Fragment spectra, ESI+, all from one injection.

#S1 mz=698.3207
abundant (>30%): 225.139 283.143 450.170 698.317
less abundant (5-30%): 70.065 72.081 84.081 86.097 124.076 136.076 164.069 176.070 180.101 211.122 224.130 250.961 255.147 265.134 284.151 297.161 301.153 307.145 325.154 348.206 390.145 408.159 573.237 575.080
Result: Small ions: 136.076 C8H10NO+, 86.097 C5H12N+, 84.081 C5H10N+, 72.081 C4H10N+, 70.065 C4H8N+. No confident formula. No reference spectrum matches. Retention 4.8 min.

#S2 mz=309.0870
abundant (>30%): 206.084 [C14H10N2+•] 263.081 [C16H11N2O2+ loss of CH2O2] 309.087 [precursor]
less abundant (5-30%): 81.070 180.080 [C13H10N+] 205.076 [C14H9N2+] 207.092 [C14H11N2+] 235.086 [C15H11N2O+ loss of C2H2O3] 281.092 [C16H13N2O3+ loss of CO] 291.195
low abundance (<5%): 57.034 67.054 69.070 79.054 [C6H7+] 83.086 91.054 93.070 95.049 95.086 99.081 105.070 107.086 109.065 121.101 217.076 [C15H9N2+ loss of C2H4O4] 221.071 234.078 273.184
Result: Likely Flazin, O=C(O)c1cc2c([nH]c3ccccc32)c(-c2ccc(CO)o2)n1 (C17H12N2O4, [M+H]+). Likely class: Harmala alkaloids. Estimated probability 0.71. Retention 4.9 min.
Structure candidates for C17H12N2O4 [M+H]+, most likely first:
  0.71 Flazin, O=C(O)c1cc2c([nH]c3ccccc32)c(-c2ccc(CO)o2)n1
  0.29 other

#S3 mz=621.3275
abundant (>30%): 346.191 [C22H24N3O+] 373.175 [C20H25N2O5+] 464.218 [C26H30N3O5+] 589.302 [C33H41N4O6+ loss of CH4O]
less abundant (5-30%): 70.065 [C4H8N+] 84.081 [C5H10N+] 86.096 [C5H12N+] 116.071 [C5H10NO2+] 120.081 [C8H10N+] 164.071 [C9H10NO2+] 210.113 [C11H16NO3+] 211.122 [C14H15N2+] 218.102 [C9H16NO5+] 271.144 [C16H19N2O2+] 299.139 [C17H19N2O3+] 331.186 [C15H27N2O6+] 333.183 [C21H23N3O+•] 348.207 [C22H26N3O+] 357.143 358.152 [C19H22N2O5+•] 359.180 [C16H27N2O7+] 392.196 [C23H26N3O3+] 406.212 [C24H28N3O3+] 465.226 466.232 496.243 [C27H34N3O6+] 497.252 [C29H37O7+] 621.322 [precursor]
Result: Likely formula C34H44N4O7 ([M+H]+, ion C34H45N4O7+). Likely class: Tetrapyrroles and derivatives. Estimated probability 0.80. Retention 4.9 min.
Structure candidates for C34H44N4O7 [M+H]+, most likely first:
  0.08 CCC1=C(C)C(Cc2[nH]c(C=C3N=C(C=C4NC(=O)C(C)C4C(C)OC)C(C)=C3CCC(=O)O)c(CCC(=O)O)c2C)NC1=O (in silico)
  0.05 CCC1=C(C)C(=O)NC1Cc1[nH]c(C=C2N=C(C=C3NC(=O)C(C)C3C(C)OC)C(C)=C2CCC(=O)O)c(CCC(=O)O)c1C (in silico)
  0.87 other

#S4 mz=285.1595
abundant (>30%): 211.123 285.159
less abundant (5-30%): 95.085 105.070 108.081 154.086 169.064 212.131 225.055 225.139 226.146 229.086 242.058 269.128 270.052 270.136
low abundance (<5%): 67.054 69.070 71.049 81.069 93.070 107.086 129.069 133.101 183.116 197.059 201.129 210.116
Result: Probably not a sample metabolite as such: calcium adduct ion, CaC11H28NO3Na+. Estimated probability 0.57. Retention 4.8 min.

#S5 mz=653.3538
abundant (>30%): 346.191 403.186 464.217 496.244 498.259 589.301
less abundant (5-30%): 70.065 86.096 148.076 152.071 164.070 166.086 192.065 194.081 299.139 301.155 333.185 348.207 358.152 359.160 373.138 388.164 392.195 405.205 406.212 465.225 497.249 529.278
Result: Small ions: 152.071 C8H10NO2+, 86.096 C5H12N+, 70.065 C4H8N+. No confident formula. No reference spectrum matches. Retention 4.8 min.

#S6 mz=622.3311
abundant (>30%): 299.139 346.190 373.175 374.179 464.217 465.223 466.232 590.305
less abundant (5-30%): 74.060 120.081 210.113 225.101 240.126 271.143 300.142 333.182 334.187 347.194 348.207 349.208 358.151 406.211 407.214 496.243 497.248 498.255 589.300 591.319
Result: Precursor loses CH4O to 590.305. Small ions: 120.081 C8H10N+, 74.060 C3H8NO+. No confident formula. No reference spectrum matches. Retention 4.8 min.

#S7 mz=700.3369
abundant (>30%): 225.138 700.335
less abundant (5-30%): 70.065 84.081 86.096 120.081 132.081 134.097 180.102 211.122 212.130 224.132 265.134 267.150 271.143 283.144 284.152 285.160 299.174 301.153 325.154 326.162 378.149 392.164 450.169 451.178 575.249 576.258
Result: Small ions: 134.097 C9H12N+, 132.081 C9H10N+, 120.081 C8H10N+, 86.096 C5H12N+, 84.081 C5H10N+, 70.065 C4H8N+. No confident formula. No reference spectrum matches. Retention 4.8 min.

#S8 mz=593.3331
abundant (>30%): 285.159 [C17H21N2O2+] 343.165 [C19H23N2O4+] 344.172 [C19H24N2O4+•] 593.332 [precursor]
less abundant (5-30%): 136.076 [C8H10NO+] 164.070 [C9H10NO2+] 211.123 [C14H15N2+] 212.131 [C14H16N2+•] 225.138 [C15H17N2+] 269.129 [C16H17N2O2+] 270.136 271.144 [C16H19N2O2+] 283.144 [C17H19N2O2+] 468.248 [C26H34N3O5+] 469.255
low abundance (<5%): 55.055 65.926 83.085 [C6H11+] 120.081 121.088 126.091 166.086 180.102 [C10H14NO2+] 226.145 345.174
Result: Likely formula C33H44N4O6 ([M+H]+, ion C33H45N4O6+). Likely class: Tetrapyrroles and derivatives. Estimated probability 0.74. Retention 4.8 min.
Structure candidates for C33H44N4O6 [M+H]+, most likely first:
  0.17 CCC1=C(C)C(CC2=NC(=Cc3[nH]c(CC4NC(=O)C(C)C4CC)c(C)c3CCC(=O)O)C(CCC(=O)O)=C2C)NC1=O (in silico)
  0.83 other

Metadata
Species: Mus musculus
Mass spectrometer: Q Exactive
Run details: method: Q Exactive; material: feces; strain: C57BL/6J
Data set: Hyperglycemic Gut Antibiotic Resilience
Tags: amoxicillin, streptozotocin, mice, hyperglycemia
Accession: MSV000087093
